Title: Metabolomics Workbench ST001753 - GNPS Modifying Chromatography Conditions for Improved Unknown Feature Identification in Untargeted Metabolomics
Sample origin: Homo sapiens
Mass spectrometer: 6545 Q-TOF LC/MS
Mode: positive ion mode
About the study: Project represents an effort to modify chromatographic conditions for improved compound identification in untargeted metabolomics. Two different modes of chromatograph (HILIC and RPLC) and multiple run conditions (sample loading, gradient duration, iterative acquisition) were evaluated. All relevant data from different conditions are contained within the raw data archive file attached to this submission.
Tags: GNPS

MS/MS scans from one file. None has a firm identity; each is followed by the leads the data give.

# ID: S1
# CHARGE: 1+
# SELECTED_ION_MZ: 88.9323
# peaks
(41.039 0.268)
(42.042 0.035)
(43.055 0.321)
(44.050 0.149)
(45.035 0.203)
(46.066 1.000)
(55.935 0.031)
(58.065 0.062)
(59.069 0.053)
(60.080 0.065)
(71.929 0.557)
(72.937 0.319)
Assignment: Reads as iron adduct ion (FeHO2+). Estimated probability 0.97.

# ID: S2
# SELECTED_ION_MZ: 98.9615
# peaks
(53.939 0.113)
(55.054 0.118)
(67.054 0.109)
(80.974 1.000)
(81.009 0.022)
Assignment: Likely inorganic or metal-containing ion. Estimated probability 0.80.

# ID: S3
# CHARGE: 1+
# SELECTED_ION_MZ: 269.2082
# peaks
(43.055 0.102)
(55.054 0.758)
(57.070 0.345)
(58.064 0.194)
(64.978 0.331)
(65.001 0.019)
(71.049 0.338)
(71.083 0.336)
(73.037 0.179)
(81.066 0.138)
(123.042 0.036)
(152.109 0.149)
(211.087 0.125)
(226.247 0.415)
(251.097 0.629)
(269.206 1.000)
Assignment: Small ions: 58.064 C3H8N+, 57.070 C4H9+, 55.054 C4H7+.

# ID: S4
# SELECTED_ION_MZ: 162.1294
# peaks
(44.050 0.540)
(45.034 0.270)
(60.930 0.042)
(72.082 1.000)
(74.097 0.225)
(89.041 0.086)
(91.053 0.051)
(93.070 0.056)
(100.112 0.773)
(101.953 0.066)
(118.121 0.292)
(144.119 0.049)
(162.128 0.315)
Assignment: Small ions: 93.070 C7H9+, 44.050 C2H6N+.

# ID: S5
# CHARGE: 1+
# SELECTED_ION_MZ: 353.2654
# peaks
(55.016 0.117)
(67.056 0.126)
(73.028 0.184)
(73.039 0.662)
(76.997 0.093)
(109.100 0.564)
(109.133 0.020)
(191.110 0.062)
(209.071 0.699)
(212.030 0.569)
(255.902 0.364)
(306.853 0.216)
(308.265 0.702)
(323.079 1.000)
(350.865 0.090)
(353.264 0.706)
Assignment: Small ions: 109.100 C8H13+, 73.039 C2H5N2O+, 73.028 C3H5O2+.

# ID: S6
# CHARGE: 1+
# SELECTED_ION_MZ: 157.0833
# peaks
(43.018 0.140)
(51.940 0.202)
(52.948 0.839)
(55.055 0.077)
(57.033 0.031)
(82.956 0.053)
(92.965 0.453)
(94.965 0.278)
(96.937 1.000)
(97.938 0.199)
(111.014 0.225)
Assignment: Likely inorganic or metal-containing ion. Estimated probability 0.80.

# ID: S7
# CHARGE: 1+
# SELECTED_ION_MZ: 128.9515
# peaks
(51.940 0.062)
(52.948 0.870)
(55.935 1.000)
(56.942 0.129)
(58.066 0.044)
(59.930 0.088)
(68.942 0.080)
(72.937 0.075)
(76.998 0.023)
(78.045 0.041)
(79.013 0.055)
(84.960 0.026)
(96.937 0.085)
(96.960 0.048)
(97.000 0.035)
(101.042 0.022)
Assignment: Likely inorganic or metal-containing ion. Estimated probability 0.80.

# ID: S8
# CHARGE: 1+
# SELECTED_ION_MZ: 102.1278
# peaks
(41.039 0.075) C3H5+ (loss of C3H11N)
(44.050 0.081) C2H6N+ (loss of C4H10)
(46.066 0.438) C2H8N+ (loss of C4H8)
(58.065 1.000) C3H8N+ (loss of C3H8)
(72.081 0.237) C4H10N+ (loss of C2H6)
(72.935 0.024)
(73.936 0.020)
(74.097 0.603) C4H12N+ (loss of C2H4)
(87.068 0.023)
(102.128 0.523) C6H16N+ precursor
Assignment: Likely Triethylamine, CCN(CC)CC (C6H15N, [M+H]+). Class: Organonitrogen compounds. Estimated probability 0.80.
Chance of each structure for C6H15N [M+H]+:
Triethylamine, CCN(CC)CC (0.80)
none of these (0.20)

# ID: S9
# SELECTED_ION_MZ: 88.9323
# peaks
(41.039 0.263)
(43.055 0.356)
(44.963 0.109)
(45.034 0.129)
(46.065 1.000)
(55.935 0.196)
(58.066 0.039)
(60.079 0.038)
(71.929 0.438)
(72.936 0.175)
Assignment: Reads as iron adduct ion (FeHO2+). Estimated probability 0.97.

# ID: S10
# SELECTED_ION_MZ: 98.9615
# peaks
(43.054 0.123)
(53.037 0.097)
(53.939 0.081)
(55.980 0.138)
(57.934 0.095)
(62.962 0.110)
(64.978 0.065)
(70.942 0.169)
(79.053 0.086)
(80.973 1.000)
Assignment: Likely inorganic or metal-containing ion. Estimated probability 0.80.

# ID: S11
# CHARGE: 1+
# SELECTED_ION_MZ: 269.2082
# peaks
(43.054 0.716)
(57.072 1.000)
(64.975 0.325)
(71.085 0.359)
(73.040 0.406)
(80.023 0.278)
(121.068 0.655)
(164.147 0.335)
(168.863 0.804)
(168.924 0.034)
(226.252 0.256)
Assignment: Small ions: 71.085 C5H11+, 43.054 C3H7+.

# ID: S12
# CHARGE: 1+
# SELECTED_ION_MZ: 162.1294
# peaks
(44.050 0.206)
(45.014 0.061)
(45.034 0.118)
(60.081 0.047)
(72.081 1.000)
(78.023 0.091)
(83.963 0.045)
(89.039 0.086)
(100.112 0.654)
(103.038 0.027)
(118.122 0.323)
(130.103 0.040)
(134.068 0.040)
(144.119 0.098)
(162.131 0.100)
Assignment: Small ions: 100.112 C6H14N+, 89.039 C7H5+, 44.050 C2H6N+.

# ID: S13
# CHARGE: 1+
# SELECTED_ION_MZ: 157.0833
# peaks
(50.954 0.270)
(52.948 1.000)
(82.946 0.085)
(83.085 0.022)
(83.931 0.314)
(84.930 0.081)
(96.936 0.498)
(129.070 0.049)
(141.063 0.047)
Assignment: Likely inorganic or metal-containing ion. Estimated probability 0.80.

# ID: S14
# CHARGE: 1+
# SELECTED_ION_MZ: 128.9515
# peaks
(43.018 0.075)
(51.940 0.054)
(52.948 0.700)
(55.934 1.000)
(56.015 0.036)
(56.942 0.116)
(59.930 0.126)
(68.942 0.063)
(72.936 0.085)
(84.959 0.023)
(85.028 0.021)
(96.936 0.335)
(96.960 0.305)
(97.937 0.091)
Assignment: Likely inorganic or metal-containing ion. Estimated probability 0.80.

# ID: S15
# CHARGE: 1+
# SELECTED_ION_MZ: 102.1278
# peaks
(41.039 0.045) C3H5+ (loss of C3H11N)
(44.050 0.075) C2H6N+ (loss of C4H10)
(45.052 0.030)
(46.029 0.105)
(46.065 0.483) C2H8N+ (loss of C4H8)
(56.049 0.052)
(56.935 0.024)
(57.070 0.083) C4H9+ (loss of C2H7N)
(58.065 1.000) C3H8N+ (loss of C3H8)
(72.081 0.125) C4H10N+ (loss of C2H6)
(73.937 0.051)
(74.096 0.598) C4H12N+ (loss of C2H4)
(102.127 0.806) C6H16N+ precursor
Assignment: Likely Triethylamine, CCN(CC)CC (C6H15N, [M+H]+). Class: Organonitrogen compounds. Estimated probability 0.80.
Chance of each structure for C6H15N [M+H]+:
Triethylamine, CCN(CC)CC (0.80)
none of these (0.20)

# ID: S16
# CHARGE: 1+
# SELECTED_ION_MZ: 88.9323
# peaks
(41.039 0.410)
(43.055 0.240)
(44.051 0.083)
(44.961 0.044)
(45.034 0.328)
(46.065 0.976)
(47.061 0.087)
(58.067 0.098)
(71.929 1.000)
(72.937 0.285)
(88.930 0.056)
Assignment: Reads as iron adduct ion (FeHO2+). Estimated probability 0.97.

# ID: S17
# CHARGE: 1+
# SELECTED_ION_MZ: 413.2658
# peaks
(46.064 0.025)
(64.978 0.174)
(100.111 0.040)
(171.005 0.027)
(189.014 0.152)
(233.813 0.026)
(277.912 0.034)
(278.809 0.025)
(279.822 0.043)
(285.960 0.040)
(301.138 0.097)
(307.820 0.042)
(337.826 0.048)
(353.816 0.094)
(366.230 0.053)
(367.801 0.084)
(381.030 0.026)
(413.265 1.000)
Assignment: Tentative composition C24H38NaO4+.

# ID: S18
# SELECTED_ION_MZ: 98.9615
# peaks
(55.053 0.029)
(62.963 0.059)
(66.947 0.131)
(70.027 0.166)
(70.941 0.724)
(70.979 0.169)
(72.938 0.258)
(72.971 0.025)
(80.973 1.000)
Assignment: Likely inorganic or metal-containing ion. Estimated probability 0.80.

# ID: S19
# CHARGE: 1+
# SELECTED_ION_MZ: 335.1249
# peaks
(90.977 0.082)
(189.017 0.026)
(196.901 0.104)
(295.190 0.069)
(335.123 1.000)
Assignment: Tentative composition C19H20NaO4+.

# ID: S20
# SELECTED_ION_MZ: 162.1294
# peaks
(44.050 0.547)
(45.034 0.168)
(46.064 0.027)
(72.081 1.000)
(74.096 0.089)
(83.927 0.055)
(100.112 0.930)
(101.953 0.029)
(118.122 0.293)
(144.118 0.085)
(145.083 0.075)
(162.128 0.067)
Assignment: Small ions: 100.112 C6H14N+, 74.096 C4H12N+, 72.081 C4H10N+, 44.050 C2H6N+.

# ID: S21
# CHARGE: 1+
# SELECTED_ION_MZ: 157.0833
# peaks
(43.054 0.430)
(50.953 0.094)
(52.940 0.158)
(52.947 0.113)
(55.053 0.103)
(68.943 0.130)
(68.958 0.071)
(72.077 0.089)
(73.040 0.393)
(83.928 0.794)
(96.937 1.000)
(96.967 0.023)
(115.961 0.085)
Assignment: Small ions: 55.053 C4H7+, 43.054 C3H7+.

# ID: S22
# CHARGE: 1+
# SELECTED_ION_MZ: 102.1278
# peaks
(41.039 0.040)
(44.050 0.167) C2H6N+ (loss of C4H10)
(46.030 0.118)
(46.065 0.677) C2H8N+ (loss of C4H8)
(57.070 0.058) C4H9+ (loss of C2H7N)
(58.065 1.000) C3H8N+ (loss of C3H8)
(72.045 0.034)
(72.081 0.219) C4H10N+ (loss of C2H6)
(72.936 0.030)
(73.929 0.023)
(74.097 0.701) C4H12N+ (loss of C2H4)
(102.128 0.635) C6H16N+ precursor
Assignment: Likely Triethylamine, CCN(CC)CC (C6H15N, [M+H]+). Class: Organonitrogen compounds. Estimated probability 0.80.
Chance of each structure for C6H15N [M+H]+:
Triethylamine, CCN(CC)CC (0.80)
none of these (0.20)

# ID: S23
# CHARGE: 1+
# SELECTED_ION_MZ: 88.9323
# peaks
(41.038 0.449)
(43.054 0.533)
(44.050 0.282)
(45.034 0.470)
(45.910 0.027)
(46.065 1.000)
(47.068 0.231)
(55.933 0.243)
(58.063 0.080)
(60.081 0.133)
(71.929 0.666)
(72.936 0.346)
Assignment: Reads as iron adduct ion (FeHO2+). Estimated probability 0.97.

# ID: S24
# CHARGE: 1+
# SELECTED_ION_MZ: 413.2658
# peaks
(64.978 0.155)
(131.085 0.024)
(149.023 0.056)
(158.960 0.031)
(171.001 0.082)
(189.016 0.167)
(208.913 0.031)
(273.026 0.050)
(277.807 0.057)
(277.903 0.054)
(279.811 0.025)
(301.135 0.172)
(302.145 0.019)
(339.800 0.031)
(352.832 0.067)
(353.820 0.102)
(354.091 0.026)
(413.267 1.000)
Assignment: Ion formula C24H38NaO4+; adduct and structure open.

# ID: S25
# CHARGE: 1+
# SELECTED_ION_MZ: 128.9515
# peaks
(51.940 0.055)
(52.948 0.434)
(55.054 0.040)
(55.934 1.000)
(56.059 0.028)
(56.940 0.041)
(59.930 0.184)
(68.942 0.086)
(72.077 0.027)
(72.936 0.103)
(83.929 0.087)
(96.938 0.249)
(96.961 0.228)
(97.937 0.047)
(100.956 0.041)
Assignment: Likely inorganic or metal-containing ion. Estimated probability 0.80.
